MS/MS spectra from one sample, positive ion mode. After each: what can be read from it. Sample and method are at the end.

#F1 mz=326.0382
strong (>30%): 233.037 246.045 [C10H8N5OS+ loss of CH4O2S] 261.031 279.996 [C9H6N5O2S2+ loss of C2H6O] 295.018 308.027 [C11H10N5O2S2+ loss of H2O]
medium (5-30%): 260.024 265.010 280.166 326.036 [precursor]
Identity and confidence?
[M+H]+ of C11H11N5O3S2, probably Urothion, CSc1c(C(O)CO)sc2nc3nc(N)[nH]c(=O)c3nc12. Elutes at 2.4 min.
Chance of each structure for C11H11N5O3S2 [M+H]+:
  Urothion, CSc1c(C(O)CO)sc2nc3nc(N)[nH]c(=O)c3nc12 (0.78)
  none of these (0.22)

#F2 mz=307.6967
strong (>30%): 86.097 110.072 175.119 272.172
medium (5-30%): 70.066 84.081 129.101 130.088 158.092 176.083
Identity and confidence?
Low-mass fragments fit 86.097 C5H12N+, 84.081 C5H10N+, 70.066 C4H8N+. Often a marker: 86.097 (leucine or isoleucine immonium), 84.081 (lysine or pipecolate immonium), 70.066 (proline immonium); isomers are possible. Elutes at 2.7 min.

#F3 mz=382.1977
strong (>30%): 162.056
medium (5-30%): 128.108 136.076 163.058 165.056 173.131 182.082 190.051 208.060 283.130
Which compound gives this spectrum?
No annotation. Elutes at 2.3 min.

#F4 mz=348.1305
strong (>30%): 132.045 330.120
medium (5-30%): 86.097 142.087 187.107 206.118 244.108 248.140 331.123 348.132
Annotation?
Neutral losses: H2O to 330.120. Low-mass fragments fit 86.097 C5H12N+. Elutes at 2.8 min.

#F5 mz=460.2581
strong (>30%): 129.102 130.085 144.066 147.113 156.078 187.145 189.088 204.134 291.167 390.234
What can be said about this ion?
Not annotated. Elutes at 2.8 min.

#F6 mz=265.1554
strong (>30%): 72.082 [C4H10N+ loss of C10H11NO3] 120.081 [C8H10N+ loss of C6H11NO3]
medium (5-30%): 84.081 [C5H10N+ loss of C9H11NO3] 110.071 121.084 131.049 [C9H7O+ loss of C5H14N2O2] 166.086 [C9H12NO2+ loss of C5H9NO]
weak (<5%): 73.085 107.050 [C7H7O+ loss of C7H14N2O2] 221.128
Identity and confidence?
Ion C14H21N2O3+, likely [M+H]+ of C14H20N2O3; structure open. Elutes at 2.6 min.
Chance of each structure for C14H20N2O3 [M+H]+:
  Valylphenylalanine, CC(C)C(N)C(=O)NC(Cc1ccccc1)C(=O)O (0.10)
  none of these (0.90)

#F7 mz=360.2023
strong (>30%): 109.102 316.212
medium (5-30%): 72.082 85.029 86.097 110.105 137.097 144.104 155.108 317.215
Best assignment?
Neutral losses: CO2 to 316.212. Low-mass fragments fit 144.104 C7H14NO2+, 109.102 C8H13+, 86.097 C5H12N+, 72.082 C4H10N+. Elutes at 2.9 min.

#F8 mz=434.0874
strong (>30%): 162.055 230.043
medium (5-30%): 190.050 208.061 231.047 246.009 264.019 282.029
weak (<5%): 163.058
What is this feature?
Tentative formulas, best first: C15H20N3O10S+ (100% of fragment height). Elutes at 2.3 min.

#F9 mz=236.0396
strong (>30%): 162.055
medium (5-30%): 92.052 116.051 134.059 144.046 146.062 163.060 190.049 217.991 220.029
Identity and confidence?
Tentative formulas, best first: C11H10NO3S+ (61% of fragment height). Elutes at 2.3 min.

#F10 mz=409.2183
strong (>30%): 136.077 [C8H10NO+] 250.130 [C10H20NO6+ loss of C7H13NO3]
medium (5-30%): 117.055 [C5H9O3+] 120.081 [C8H10N+] 129.102 [C6H13N2O+] 130.050 [C5H8NO3+] 143.120 146.082 [C6H12NO3+] 233.151 409.218 [precursor]
Best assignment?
Ion C17H33N2O9+, likely [M+H]+ of C17H32N2O9; structure open. A better scan would help confirm this. Elutes at 2.6 min.

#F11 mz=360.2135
strong (>30%): 72.081 [C4H10N+] 84.045 [C4H6NO+] 86.097 [C5H12N+] 102.056 [C4H8NO2+] 132.102 [C6H14NO2+] 197.129 [C10H17N2O2+ loss of C6H13NO4] 201.123 [C9H17N2O3+ loss of C7H13NO3] 243.135 [C11H19N2O4+ loss of C5H11NO2]
medium (5-30%): 110.071 [C5H8N3+] 120.080 [C8H10N+]
What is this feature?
Tentatively Glu-Leu-Val, CC(C)CC(NC(=O)C(N)CCC(=O)O)C(=O)NC(C(=O)O)C(C)C or a related isomer (C16H29N3O6, [M+H]+). Elutes at 2.9 min.
Chance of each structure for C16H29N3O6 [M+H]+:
  Val-Glu-Leu, CC(C)CC(NC(=O)C(CCC(=O)O)NC(=O)C(N)C(C)C)C(=O)O (0.11)
  Glu-Leu-Val, CC(C)CC(NC(=O)C(N)CCC(=O)O)C(=O)NC(C(=O)O)C(C)C (0.06)
  Val-Glu-Ile, CCC(C)C(NC(=O)C(CCC(=O)O)NC(=O)C(N)C(C)C)C(=O)O (0.06)
  Glu-Val-Leu, CC(C)CC(NC(=O)C(NC(=O)C(N)CCC(=O)O)C(C)C)C(=O)O (0.04)
  Glu-Ile-Val, CCC(C)C(NC(=O)C(N)CCC(=O)O)C(=O)NC(C(=O)O)C(C)C (0.03)
  none of these (0.70)

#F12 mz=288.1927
strong (>30%): 129.103 [C6H13N2O+ loss of C7H13NO3] 170.097 [C12H12N+ loss of CH14N2O4]
medium (5-30%): 72.082 [C4H10N+] 86.097 [C5H12N+] 130.122 [C7H16NO+ loss of C6H10N2O3] 168.082 171.101 180.081 210.092 216.102
What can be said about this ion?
Ion C13H26N3O4+, likely [M+H]+ of C13H25N3O4; structure open. Elutes at 2.7 min.

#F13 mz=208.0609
strong (>30%): 144.045 [C9H6NO+ loss of CH2O2 + H2O] 162.055 [C9H8NO2+ loss of CH2O2]
medium (5-30%): 116.050 [C8H6N+ loss of C2H4O4] 134.060 [C8H8NO+ loss of C2H2O3] 148.040 [C8H6NO2+ loss of C2H4O2] 163.058
weak (<5%): 92.050 145.048
Identity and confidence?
Composition C10H10NO4+; not identified further. A better scan would help confirm this. Elutes at 2.2 min.

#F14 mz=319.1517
strong (>30%): 231.076 [C12H11N2O3+ loss of C2H8N4] 259.119 [C13H15N4O2+ loss of CH4N2O] 277.130 [C13H17N4O3+ loss of CH2N2]
medium (5-30%): 151.123 [C9H15N2+ loss of C5H4N4O3] 233.140 [C12H17N4O+ loss of C2H2N2O2] 235.182 278.133 278.223 284.114 [C14H14N5O2+ loss of H2O + NH3] 302.125 [C14H16N5O3+ loss of NH3]
What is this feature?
Ion formula probably C14H19N6O3+. A better scan would help confirm this. Elutes at 2.6 min.

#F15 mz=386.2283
strong (>30%): 110.072 [C5H8N3+] 156.077 [C6H10N3O2+] 340.223 [C17H30N3O4+ loss of CH2O2] 386.228 [precursor]
medium (5-30%): 91.055 [C7H7+] 112.090 129.102 [C6H13N2O+] 194.081 [C10H12NO3+ loss of C8H20N2O3] 229.154 [C11H21N2O3+ loss of C7H11NO3] 341.226
Annotation?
Ion formula probably C18H32N3O6+. Elutes at 2.5 min.

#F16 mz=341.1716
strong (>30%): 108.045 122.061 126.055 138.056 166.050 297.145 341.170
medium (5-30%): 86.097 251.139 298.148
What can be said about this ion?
Reads as metal adduct ion. Elutes at 2.8 min.

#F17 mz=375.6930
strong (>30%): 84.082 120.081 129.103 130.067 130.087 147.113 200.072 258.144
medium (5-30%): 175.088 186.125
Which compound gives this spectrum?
Low-mass fragments fit 84.082 C5H10N+. Often a marker: 84.082 (lysine or pipecolate immonium); isomers are possible. Elutes at 2.7 min.

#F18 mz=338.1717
strong (>30%): 206.118 [C12H16NO2+ loss of C4H8N2O3]
medium (5-30%): 100.076 [C5H10NO+] 107.050 [C7H7O+] 110.071 [C5H8N3+] 120.081 [C8H10N+] 145.098 [C6H13N2O2+ loss of C10H11NO3] 149.060 [C9H9O2+ loss of C7H15N3O3] 166.090 207.123 336.229
Which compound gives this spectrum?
Ion C16H24N3O5+, likely [M+H]+ of C16H23N3O5; structure open. Elutes at 2.4 min.

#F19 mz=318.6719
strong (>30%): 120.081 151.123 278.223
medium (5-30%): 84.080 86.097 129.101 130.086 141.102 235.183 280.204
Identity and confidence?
Low-mass fragments fit 86.097 C5H12N+, 84.080 C5H10N+. Often a marker: 86.097 (leucine or isoleucine immonium), 84.080 (lysine or pipecolate immonium); isomers are possible. Elutes at 2.6 min.

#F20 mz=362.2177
strong (>30%): 85.029 [C4H5O2+] 95.086 [C7H11+] 137.097 [C9H13O+] 139.076 [C8H11O2+] 165.091 [C10H13O2+ loss of C7H19NO5] 183.102 [C10H15O3+ loss of C7H17NO4] 239.128 362.217 [precursor]
medium (5-30%): 109.102 [C8H13+] 155.107 [C9H15O2+]
Best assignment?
A weak lead: CAR 10:1;O3, C17H31NO7, [M+H]+. Elutes at 2.8 min.

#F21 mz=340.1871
strong (>30%): 147.056 [C8H7N2O+ loss of C8H19NO4]
medium (5-30%): 119.059 [C7H7N2+] 121.077 [C7H9N2+] 148.059 163.086 [C9H11N2O+ loss of C7H15NO4] 322.176 [C16H24N3O4+ loss of H2O] 340.186 [precursor]
weak (<5%): 120.081 [C8H10N+] 129.103 145.078 [C9H9N2+ loss of C7H17NO5]
Best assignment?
Ion C16H26N3O5+, likely [M+H]+ of C16H25N3O5; structure open. A better scan would help confirm this. Elutes at 2.5 min.

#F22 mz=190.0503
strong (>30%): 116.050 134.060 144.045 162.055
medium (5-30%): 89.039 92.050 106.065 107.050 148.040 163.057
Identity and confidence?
Reads as metal adduct ion. Elutes at 2.3 min.

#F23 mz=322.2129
strong (>30%): 151.124 [C9H15N2+ loss of C8H13NO3] 278.222 [C16H28N3O+ loss of CO2] 322.213 [precursor]
medium (5-30%): 86.098 152.126 234.197 [C14H24N3+ loss of C3H4O3] 235.182 [C14H23N2O+ loss of C3H5NO2] 276.205 [C16H26N3O+ loss of CH2O2] 279.225 280.203 [C15H26N3O2+ loss of C2H2O]
Best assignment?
Ion formula probably C17H28N3O3+. Elutes at 2.6 min.
Chance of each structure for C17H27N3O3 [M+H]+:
  CC(=O)NC(CCCCNCCCCc1cccnc1)C(=O)O (in silico) (0.16)
  none of these (0.84)

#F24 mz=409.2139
strong (>30%): 136.064 162.042 281.098 [C9H17N2O8+ loss of C8H16O]
medium (5-30%): 86.098 [C5H12N+] 110.072 120.080 [C8H10N+] 129.102 [C6H13N2O+] 156.079 [C11H10N+] 206.117 [C12H16NO2+] 250.128 [C10H20NO6+ loss of C7H13NO3]
Identity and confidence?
Ion C17H33N2O9+, likely [M+H]+ of C17H32N2O9; structure open. A better scan would help confirm this. Elutes at 2.6 min.

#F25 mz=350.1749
strong (>30%): 143.082 [C6H11N2O2+]
medium (5-30%): 84.083 86.098 [C5H12N+] 87.057 [C3H7N2O+] 104.053 [C4H10NS+] 110.072 [C5H8N3+] 129.101 [C6H13N2O+] 144.083 191.086 [C7H15N2O2S+ loss of C7H13NO3] 205.178
Identity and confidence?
Tentatively Ser-Met-Leu, CSCCC(NC(=O)C(N)CO)C(=O)NC(CC(C)C)C(=O)O or a related isomer (C14H27N3O5S, [M+H]+). Likely class: Carboxylic acids and derivatives. Elutes at 2.9 min.
Chance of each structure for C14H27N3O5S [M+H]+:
  Ser-Met-Leu, CSCCC(NC(=O)C(N)CO)C(=O)NC(CC(C)C)C(=O)O (0.10)
  Ser-Met-Ile, CCC(C)C(NC(=O)C(CCSC)NC(=O)C(N)CO)C(=O)O (0.05)
  none of these (0.85)

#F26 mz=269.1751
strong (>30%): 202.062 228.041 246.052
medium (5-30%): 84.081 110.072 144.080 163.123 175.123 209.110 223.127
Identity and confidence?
Composition C15H25O4+; not identified further. A better scan would help confirm this. Much of the strong signal is not assigned to this ion. Elutes at 3.0 min.

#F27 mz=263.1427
strong (>30%): 81.071 [C6H9+ loss of C5H14N2O3S] 123.117 [C9H15+ loss of C2H8N2O3S]
medium (5-30%): 84.082 [C5H10N+ loss of C6H13NO3S] 86.097 [C5H12N+ loss of C6H11NO3S] 104.054 [C4H10NS+ loss of C7H13NO3] 110.071 120.082 124.119 169.134 [C9H17N2O+ loss of C2H6O2S] 253.091
What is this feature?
Ion formula probably C11H23N2O3S+. A better scan would help confirm this. Elutes at 2.5 min.
Chance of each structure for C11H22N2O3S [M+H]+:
  methionylisoleucine, CCC(C)C(NC(=O)C(N)CCSC)C(=O)O (0.25)
  CSCCC(N)C(=O)NC(C(=O)O)C(C)(C)C (0.03)
  none of these (0.72)

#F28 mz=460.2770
strong (>30%): 86.097 [C5H12N+] 130.050 [C5H8NO3+] 147.077 [C5H11N2O3+] 173.129 [C8H17N2O2+] 201.123 [C9H17N2O3+]
medium (5-30%): 110.070 [C5H8N3+] 116.072 [C5H10NO2+] 199.181 [C11H23N2O+] 229.154 [C11H21N2O3+] 260.160 [C11H22N3O4+]
Best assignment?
Ion C20H38N5O7+, likely [M+H]+ of C20H37N5O7; structure open. Elutes at 3.0 min.

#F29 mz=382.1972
strong (>30%): 146.060 [C9H8NO+]
medium (5-30%): 110.072 [C5H8N3+] 120.081 [C8H10N+] 136.076 [C8H10NO+] 147.064 173.129 [C8H17N2O2+] 174.055 [C10H8NO2+] 192.066 [C10H10NO3+ loss of C8H18N2O3] 286.190 [C17H24N3O+ loss of CH4O5] 304.203 [C17H26N3O2+ loss of CH2O4]
Which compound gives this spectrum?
Ion C18H28N3O6+, likely [M+H]+ of C18H27N3O6; structure open. A better scan would help confirm this. Elutes at 2.8 min.

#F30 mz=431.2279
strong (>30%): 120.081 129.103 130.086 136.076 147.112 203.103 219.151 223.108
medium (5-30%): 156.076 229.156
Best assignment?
Tentative formulas, best first: C22H31N4O5+ (100% of fragment height). Elutes at 2.6 min.

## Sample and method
Organism or sample type: Mus musculus
MS platform: maXis
Preparation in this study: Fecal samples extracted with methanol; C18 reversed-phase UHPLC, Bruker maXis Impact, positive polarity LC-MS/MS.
Material: feces
Extract: methanol
Method: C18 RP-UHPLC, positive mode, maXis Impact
Title: SEED Mouse Fecal
